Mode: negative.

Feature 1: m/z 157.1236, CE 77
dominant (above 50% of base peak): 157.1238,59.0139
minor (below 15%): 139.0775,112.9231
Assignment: Ion C9H17O2-, likely [M-H]- of C9H18O2; structure open. The spectrum may be mixed. RT 1.9 min.
Chance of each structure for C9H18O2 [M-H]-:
- Heptyl acetate, CCCCCCCOC(C)=O: 0.28
- none of these: 0.72

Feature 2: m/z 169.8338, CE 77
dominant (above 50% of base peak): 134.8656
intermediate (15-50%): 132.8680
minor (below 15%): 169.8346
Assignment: Reads as inorganic or metal-containing ion. This scan alone may not settle the call. RT 1.8 min.

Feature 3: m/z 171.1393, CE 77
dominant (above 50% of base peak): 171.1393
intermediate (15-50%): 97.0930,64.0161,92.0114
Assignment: Ion formula C10H19O2-; adduct and structure open. The spectrum may be mixed. RT 1.7 min.

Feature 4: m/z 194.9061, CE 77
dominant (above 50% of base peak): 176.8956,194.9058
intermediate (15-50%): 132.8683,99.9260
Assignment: Reads as inorganic or metal-containing ion. This scan alone may not settle the call. RT 1.9 min.

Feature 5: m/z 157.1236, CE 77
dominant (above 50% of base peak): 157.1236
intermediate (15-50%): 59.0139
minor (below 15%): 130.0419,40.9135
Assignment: Ion C9H17O2-, likely [M-H]- of C9H18O2; structure open. RT 1.8 min.
Chance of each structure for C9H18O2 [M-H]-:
- Heptyl acetate, CCCCCCCOC(C)=O: 0.28
- none of these: 0.72

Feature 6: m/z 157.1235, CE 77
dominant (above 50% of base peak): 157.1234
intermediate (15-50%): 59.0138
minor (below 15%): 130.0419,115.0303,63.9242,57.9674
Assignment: Ion C9H17O2-, likely [M-H]- of C9H18O2; structure open. RT 1.7 min.
Chance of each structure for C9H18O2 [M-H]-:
- Heptyl acetate, CCCCCCCOC(C)=O: 0.31
- none of these: 0.69

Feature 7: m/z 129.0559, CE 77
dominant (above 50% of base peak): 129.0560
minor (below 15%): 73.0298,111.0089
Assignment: Ion C6H9O3-, likely [M-H]- of C6H10O3; structure open. RT 1.8 min.

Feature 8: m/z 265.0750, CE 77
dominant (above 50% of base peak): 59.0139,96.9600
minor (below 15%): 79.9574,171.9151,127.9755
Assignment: Ion C10H17O6S-, likely [M-H]- of C10H18O6S; structure open. This scan alone may not settle the call. RT 1.9 min.

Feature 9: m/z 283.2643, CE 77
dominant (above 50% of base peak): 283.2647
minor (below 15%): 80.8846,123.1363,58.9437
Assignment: Ion formula C18H35O2-; adduct and structure open. RT 1.7 min.

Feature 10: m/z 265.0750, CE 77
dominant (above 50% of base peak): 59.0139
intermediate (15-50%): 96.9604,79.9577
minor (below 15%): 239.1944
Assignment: Best ion formula, uncertain: C10H17O6S-. This scan alone may not settle the call. RT 1.8 min.

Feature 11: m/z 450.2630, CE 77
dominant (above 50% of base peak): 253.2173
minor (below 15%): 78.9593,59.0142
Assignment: Fragment formulas: 253.2173 C16H29O2-, 78.9593 O3P-, 59.0142 C2H3O2-. Ion C21H41NO7P-, likely [M-H]- of C21H42NO7P; structure open. RT 1.7 min.

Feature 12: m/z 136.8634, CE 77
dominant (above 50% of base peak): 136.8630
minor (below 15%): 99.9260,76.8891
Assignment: Reads as inorganic or metal-containing ion. This scan alone may not settle the call. The spectrum may be mixed. RT 2.0 min.

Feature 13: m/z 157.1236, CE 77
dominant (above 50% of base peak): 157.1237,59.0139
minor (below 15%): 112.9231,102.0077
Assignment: Ion C9H17O2-, likely [M-H]- of C9H18O2; structure open. The spectrum may be mixed. RT 2.0 min.
Chance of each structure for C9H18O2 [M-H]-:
- Heptyl acetate, CCCCCCCOC(C)=O: 0.28
- none of these: 0.72

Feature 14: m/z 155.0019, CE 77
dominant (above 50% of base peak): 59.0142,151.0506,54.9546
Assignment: Best ion formula, uncertain: C3H7O5S-. RT 1.7 min.

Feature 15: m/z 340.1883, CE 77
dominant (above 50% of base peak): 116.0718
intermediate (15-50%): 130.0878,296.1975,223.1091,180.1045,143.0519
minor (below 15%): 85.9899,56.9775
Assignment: Mass differences fit CO2 to 296.1975. Formula candidates: C16H26N3O5-, score 0.73. If right, neutral C16H27N3O5, [M-H]-. If C16H26N3O5-: fragments: 296.1975 C15H26N3O3-, 223.1091 C11H15N2O3-, 130.0878 C6H12NO2-, 116.0718 C5H10NO2-. RT 2.0 min.

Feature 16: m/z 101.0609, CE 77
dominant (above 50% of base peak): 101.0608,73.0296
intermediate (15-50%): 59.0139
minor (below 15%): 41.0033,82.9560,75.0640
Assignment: Mass differences fit C2H4 to 73.0296, C3H6 to 59.0139. Assigned ions: 73.0296 C3H5O2-, 59.0139 C2H3O2-. Ion C5H9O2-, likely [M-H]- of C5H10O2; structure open. The spectrum may be mixed. RT 1.7 min.
Chance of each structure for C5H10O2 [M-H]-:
- 2-methylcyclobutane-1,1-diol, CC1CCC1(O)O: 0.16
- Ethyl propionate, CCOC(=O)CC: 0.03
- none of these: 0.81

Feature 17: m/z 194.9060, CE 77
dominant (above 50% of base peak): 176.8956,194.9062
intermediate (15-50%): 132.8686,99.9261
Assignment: Reads as inorganic or metal-containing ion. This scan alone may not settle the call. RT 1.8 min.

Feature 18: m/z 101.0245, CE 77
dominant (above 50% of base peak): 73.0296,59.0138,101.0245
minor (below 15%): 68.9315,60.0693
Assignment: Mass differences fit CO to 73.0296, C2H2O to 59.0138. Fragments: 73.0296 C3H5O2-, 59.0138 C2H3O2-. Ion C4H5O3-, likely [M-H]- of C4H6O3; structure open. The spectrum may be mixed. RT 1.7 min.

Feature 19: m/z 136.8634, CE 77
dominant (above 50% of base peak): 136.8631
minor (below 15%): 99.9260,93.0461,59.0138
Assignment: Reads as inorganic or metal-containing ion. This scan alone may not settle the call. RT 1.8 min.

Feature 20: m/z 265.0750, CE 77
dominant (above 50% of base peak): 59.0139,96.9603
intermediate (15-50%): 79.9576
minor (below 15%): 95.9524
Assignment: Best ion formula, uncertain: C10H17O6S-. This scan alone may not settle the call. RT 1.7 min.

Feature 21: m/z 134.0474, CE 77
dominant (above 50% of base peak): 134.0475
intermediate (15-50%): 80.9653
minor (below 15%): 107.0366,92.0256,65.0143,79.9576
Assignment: Mass differences fit HCN to 107.0366. Fragments: 107.0366 C4H3N4-, 92.0256 C4H2N3-, 65.0143 C3HN2-. Ion formula C5H4N5-; adduct and structure open. RT 1.9 min.

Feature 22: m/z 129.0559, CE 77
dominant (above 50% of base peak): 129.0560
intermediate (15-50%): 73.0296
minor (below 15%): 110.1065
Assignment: Ion formula C6H9O3-; adduct and structure open. This scan alone may not settle the call. RT 1.8 min.

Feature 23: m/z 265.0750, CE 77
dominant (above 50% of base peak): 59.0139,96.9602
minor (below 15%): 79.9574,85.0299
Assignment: Ion C10H17O6S-, likely [M-H]- of C10H18O6S; structure open. This scan alone may not settle the call. RT 1.8 min.

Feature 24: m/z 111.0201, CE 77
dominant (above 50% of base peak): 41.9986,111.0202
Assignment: Ion formula C4H3N2O2-; adduct and structure open. This scan alone may not settle the call. RT 1.8 min.

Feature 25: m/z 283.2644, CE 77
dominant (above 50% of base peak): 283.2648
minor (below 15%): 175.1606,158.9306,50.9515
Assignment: Ion formula C18H35O2-; adduct and structure open. RT 1.7 min.

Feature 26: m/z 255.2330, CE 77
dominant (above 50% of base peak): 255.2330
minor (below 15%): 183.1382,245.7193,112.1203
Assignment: Ion formula C16H31O2-; adduct and structure open. May be an in-source fragment. RT 1.7 min.

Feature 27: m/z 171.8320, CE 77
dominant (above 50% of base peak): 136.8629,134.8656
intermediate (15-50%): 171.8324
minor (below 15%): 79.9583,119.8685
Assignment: Reads as inorganic or metal-containing ion. This scan alone may not settle the call. RT 1.9 min.

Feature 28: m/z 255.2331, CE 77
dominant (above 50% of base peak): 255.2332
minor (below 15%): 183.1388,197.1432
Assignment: Ion formula C16H31O2-; adduct and structure open. This scan alone may not settle the call. RT 1.9 min.
Chance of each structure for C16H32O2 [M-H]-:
- Palmitic acid, CCCCCCCCCCCCCCCC(=O)O: 0.30
- none of these: 0.70

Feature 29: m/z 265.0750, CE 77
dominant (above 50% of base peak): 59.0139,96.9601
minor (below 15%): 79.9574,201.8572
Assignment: Ion C10H17O6S-, likely [M-H]- of C10H18O6S; structure open. This scan alone may not settle the call. RT 1.9 min.

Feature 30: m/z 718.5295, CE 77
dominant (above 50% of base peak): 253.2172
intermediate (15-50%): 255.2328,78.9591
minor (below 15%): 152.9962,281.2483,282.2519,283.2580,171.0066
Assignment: Likely the lipid PE 34:1 (C39H76NO8P, [M-H]-). What was isolated is the M+2 isotope of that ion. RT 1.8 min.

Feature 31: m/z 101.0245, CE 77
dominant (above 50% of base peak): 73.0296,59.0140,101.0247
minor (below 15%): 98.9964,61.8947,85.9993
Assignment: Mass differences fit CO to 73.0296, C2H2O to 59.0140. Main product ions: 73.0296 C3H5O2-, 59.0140 C2H3O2-. Ion C4H5O3-, likely [M-H]- of C4H6O3; structure open. RT 1.8 min.
Chance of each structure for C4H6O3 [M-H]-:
- C=C(O)C(=O)CO (in silico): 0.12
- 2-Oxobutyric acid, CCC(=O)C(=O)O: 0.04
- none of these: 0.84

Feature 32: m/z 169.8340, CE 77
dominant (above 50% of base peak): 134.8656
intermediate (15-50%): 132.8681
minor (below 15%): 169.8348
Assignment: Reads as inorganic or metal-containing ion. RT 1.7 min.

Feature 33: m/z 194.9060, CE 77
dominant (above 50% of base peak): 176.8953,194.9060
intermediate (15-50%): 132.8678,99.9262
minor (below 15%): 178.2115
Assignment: Reads as inorganic or metal-containing ion. This scan alone may not settle the call. RT 2.0 min.

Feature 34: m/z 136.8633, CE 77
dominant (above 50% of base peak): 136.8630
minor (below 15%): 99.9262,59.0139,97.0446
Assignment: Reads as inorganic or metal-containing ion. This scan alone may not settle the call. The spectrum may be mixed. RT 1.8 min.

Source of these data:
Organism or sample type: Escherichia coli
MS platform: Thermo Orbitrap Exploris 240
Strain: clinical isolate
Treatment: untreated growth control
Material: bacterial cell pellet
Time: 2 h
Title: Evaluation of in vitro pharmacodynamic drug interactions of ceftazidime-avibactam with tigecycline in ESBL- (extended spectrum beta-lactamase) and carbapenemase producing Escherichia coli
